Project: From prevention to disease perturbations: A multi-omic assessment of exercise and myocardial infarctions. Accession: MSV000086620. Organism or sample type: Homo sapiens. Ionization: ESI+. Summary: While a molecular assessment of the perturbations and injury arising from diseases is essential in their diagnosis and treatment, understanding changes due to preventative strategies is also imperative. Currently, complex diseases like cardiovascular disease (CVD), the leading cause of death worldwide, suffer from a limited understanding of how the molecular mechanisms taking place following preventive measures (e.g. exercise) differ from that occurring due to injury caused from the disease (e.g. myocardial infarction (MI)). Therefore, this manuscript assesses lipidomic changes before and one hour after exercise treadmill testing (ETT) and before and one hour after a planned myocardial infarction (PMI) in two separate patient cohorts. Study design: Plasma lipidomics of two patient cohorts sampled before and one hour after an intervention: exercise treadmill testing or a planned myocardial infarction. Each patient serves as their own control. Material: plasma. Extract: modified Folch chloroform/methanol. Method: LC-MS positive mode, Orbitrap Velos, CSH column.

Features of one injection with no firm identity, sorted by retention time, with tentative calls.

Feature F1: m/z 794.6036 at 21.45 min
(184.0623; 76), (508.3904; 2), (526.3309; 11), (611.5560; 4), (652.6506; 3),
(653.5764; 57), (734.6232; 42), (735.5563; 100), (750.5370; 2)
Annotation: Likely the lipid PC O-38:5 (C46H84NO7P, [M+H]+).
Peak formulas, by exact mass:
  526.3309: C28H49NO6P+
  611.5560: C45H71+
  735.5563: C43H78NO6P+•

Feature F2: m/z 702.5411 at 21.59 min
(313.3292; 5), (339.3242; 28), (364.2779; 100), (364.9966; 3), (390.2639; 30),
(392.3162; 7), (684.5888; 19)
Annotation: Tentative composition C39H77NO7P+. This scan alone may not settle the call.

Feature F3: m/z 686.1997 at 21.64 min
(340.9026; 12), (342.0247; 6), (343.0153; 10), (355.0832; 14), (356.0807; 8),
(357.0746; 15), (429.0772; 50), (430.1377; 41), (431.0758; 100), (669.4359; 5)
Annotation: Reads as siloxane background ion. This scan alone may not settle the call.

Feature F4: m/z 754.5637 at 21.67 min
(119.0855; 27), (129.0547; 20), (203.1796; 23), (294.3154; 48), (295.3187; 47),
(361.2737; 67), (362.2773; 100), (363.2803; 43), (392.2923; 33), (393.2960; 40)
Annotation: Fragments with one fitting formula: 129.0547 C6H9O3+, 119.0855 C9H11+. No formula scored well. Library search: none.

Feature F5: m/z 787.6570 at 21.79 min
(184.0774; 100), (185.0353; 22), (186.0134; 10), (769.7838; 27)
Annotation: Tentative composition C45H90N2O6P+. What was isolated is the M+2 isotope of that ion.

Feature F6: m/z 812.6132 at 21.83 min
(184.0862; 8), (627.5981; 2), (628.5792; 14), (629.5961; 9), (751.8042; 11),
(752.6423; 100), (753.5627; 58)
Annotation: Tentative composition C46H87NO8P+.

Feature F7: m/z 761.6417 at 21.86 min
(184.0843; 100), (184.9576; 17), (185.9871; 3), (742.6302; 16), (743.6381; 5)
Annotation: A weak lead: SM 38:1;O2, C43H87N2O6P, [M+H]+. What was isolated is the M+2 isotope of that ion.

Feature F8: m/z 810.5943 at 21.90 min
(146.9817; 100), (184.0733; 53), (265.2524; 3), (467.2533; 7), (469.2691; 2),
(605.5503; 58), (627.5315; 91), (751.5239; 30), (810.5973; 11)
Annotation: Composition C44H86NNaO8P+; not identified further. This scan alone may not settle the call.
Peak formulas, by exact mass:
  146.9817: C2H5NaO4P+
  467.2533: C23H41NaO6P+
  605.5503: C39H73O4+
  627.5315: C39H72NaO4+
  751.5239: C41H77NaO8P+ (loss of C3H9N)
  810.5973: C44H86NNaO8P+ (precursor)

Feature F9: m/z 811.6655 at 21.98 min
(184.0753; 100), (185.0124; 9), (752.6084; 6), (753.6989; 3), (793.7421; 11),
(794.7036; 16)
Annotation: Likely formula C47H91N2O6P ([M+H]+, ion C47H92N2O6P+). This scan alone may not settle the call.
Peak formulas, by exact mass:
  184.0753: C12H10NO+

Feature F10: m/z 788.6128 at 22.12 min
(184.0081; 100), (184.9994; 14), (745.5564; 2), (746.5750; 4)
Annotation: Tentative composition C44H87NO8P+. This scan alone may not settle the call.

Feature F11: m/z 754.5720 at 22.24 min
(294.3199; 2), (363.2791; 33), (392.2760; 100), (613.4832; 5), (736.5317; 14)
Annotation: Tentative composition C43H81NO7P+. This scan alone may not settle the call.

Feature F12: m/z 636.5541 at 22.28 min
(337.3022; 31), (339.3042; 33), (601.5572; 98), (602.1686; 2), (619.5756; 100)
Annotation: Reads as inorganic or metal-containing ion.

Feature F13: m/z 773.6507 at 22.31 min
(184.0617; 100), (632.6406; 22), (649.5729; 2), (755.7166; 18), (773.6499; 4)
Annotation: Tentative composition C44H90N2O6P+. This scan alone may not settle the call.

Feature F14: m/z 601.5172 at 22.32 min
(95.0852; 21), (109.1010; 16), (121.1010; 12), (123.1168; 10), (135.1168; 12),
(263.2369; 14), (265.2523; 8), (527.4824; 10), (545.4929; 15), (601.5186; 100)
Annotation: Tentative composition C39H69O4+.
Peak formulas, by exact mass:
  95.0852: C7H11+
  109.1010: C8H13+
  121.1010: C9H13+
  123.1168: C9H15+
  135.1168: C10H15+
  263.2369: C18H31O+
  265.2523: C18H33O+
  527.4824: C36H63O2+ (loss of C3H6O2)
  545.4929: C36H65O3+ (loss of C3H4O)
  601.5186: C39H69O4+ (precursor)

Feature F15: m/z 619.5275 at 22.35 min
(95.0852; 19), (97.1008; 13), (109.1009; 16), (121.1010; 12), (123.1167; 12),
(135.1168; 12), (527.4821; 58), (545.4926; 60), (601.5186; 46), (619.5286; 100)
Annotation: Likely formula C39H70O5 ([M+H]+, ion C39H71O5+).
Peak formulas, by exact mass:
  95.0852: C7H11+
  97.1008: C7H13+
  109.1009: C8H13+
  121.1010: C9H13+
  123.1167: C9H15+
  135.1168: C10H15+
  527.4821: C36H63O2+ (loss of C3H8O3)
  545.4926: C36H65O3+ (loss of C3H6O2)
  601.5186: C39H69O4+ (loss of H2O)
  619.5286: C39H71O5+ (precursor)

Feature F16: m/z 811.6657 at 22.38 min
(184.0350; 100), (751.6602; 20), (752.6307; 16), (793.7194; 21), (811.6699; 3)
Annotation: Tentative composition C47H92N2O6P+. This scan alone may not settle the call.

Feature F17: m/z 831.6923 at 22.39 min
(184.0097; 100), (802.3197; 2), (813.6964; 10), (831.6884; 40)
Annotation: Tentative composition C47H96N2O7P+. This scan alone may not settle the call.

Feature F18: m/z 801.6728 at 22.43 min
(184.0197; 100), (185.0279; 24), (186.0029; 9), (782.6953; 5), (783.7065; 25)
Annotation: Tentative composition C46H92N2O6P+. What was isolated is the M+2 isotope of that ion.

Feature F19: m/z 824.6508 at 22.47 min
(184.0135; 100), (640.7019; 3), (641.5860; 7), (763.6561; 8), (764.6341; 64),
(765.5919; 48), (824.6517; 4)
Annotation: Likely formula C48H90NO7P ([M+H]+, ion C48H91NO7P+). This scan alone may not settle the call.
Peak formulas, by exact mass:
  641.5860: C43H77O3+
  764.6341: C46H87NO5P+ (loss of C2H4O2)
  824.6517: C48H91NO7P+ (precursor)

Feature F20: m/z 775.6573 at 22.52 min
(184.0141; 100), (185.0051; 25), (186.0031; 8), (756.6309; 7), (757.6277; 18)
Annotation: Tentative composition C44H90N2O6P+. What was isolated is the M+2 isotope of that ion.

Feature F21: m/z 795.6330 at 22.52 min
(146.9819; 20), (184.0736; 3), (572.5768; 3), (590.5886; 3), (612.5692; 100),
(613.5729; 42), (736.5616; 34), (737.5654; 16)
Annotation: Likely formula C44H89N2O6P ([M+Na]+, ion C44H89N2NaO6P+). Likely class: Sphingolipids.
Peak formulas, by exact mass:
  146.9819: C2H5NaO4P+
  736.5616: C41H80NNaO6P+ (loss of C3H9N)

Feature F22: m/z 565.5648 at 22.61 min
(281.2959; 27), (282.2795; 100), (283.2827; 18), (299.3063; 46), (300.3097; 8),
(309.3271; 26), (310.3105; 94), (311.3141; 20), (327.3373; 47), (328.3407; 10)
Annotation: Likely N-[2-(hexadecanoylamino)ethyl]octadecanamide, CCCCCCCCCCCCCCCCCC(=O)NCCNC(=O)CCCCCCCCCCCCCCC or a close isomer (C36H72N2O2, [M+H]+). Likely class: Fatty Acyls.
Structure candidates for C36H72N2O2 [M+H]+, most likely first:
  N-[2-(hexadecanoylamino)ethyl]octadecanamide, CCCCCCCCCCCCCCCCCC(=O)NCCNC(=O)CCCCCCCCCCCCCCC 73%
  none of these 27%
Peak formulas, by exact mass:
  281.2959: C18H37N2+
  282.2795: C18H36NO+
  299.3063: C18H39N2O+
  309.3271: C20H41N2+
  310.3105: C20H40NO+
  327.3373: C20H43N2O+

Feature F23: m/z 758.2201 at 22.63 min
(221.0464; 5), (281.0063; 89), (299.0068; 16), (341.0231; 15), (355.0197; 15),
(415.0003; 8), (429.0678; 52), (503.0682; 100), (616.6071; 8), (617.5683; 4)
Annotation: Reads as siloxane background ion. This scan alone may not settle the call.

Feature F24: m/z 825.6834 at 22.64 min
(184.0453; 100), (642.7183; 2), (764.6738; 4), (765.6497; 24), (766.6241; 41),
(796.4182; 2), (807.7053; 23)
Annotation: Composition C48H94N2O6P+; not identified further. This scan alone may not settle the call.

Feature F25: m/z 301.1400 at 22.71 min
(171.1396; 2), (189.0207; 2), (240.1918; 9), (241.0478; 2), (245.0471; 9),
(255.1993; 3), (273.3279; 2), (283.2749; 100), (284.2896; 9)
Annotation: Tentative composition C16H22NaO4+. This scan alone may not settle the call.

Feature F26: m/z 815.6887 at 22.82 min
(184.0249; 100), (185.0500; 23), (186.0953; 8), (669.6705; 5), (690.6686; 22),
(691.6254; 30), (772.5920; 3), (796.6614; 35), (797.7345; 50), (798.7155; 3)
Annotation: Tentative composition C47H94N2O6P+. What was isolated is the M+2 isotope of that ion.

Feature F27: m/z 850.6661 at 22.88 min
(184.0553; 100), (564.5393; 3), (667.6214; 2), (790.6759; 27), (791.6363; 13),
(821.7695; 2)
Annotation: Tentative composition C50H93NO7P+. This scan alone may not settle the call. Some main peaks are unassigned, so the spectrum may be mixed.

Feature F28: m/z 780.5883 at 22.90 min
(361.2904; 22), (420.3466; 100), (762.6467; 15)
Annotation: Tentative composition C45H83NO7P+. This scan alone may not settle the call.
Peak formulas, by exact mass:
  420.3466: C26H46NO3+

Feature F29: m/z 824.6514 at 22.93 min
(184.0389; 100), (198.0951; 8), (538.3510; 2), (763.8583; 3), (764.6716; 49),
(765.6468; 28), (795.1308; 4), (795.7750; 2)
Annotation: Likely formula C48H90NO7P ([M+H]+, ion C48H91NO7P+). This scan alone may not settle the call.
Peak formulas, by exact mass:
  184.0389: C11H6NO2+

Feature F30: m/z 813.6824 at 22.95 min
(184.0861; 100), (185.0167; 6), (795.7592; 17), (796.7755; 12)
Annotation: Likely the lipid SM 42:2;O2 (C47H93N2O6P, [M+H]+). This scan alone may not settle the call.

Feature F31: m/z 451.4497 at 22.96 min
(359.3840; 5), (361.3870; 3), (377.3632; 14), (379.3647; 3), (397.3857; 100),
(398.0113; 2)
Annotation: Tentative composition C30H59O2+. This ion alone may not settle the call. Some main peaks are unassigned, so the spectrum may be mixed.

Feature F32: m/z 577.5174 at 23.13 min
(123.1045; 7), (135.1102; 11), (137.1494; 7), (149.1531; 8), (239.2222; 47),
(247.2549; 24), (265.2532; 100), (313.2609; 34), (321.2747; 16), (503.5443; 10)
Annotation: Tentative composition C37H69O4+.

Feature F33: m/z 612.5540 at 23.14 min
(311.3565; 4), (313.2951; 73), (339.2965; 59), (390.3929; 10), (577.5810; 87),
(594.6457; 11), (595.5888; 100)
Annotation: Tentative composition C37H74NO5+. This scan alone may not settle the call.

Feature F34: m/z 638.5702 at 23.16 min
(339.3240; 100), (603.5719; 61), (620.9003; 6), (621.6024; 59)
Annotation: Tentative composition C39H76NO5+. Some main peaks are unassigned, so the spectrum may be mixed.
